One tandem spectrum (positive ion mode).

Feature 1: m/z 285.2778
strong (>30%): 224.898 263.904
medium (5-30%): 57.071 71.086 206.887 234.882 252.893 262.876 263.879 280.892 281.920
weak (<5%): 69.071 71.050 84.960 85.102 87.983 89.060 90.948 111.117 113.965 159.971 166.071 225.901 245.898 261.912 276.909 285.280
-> Reads as inorganic or metal-containing ion. Retention time: 3 s.

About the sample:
Organism: Homo sapiens
Mass spectrometer: Q Exactive
Preparation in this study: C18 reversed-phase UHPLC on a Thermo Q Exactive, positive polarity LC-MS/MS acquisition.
Material: feces
Method: C18 RP-UHPLC, positive mode, Q Exactive
Project: ONR HumanStudy
MassIVE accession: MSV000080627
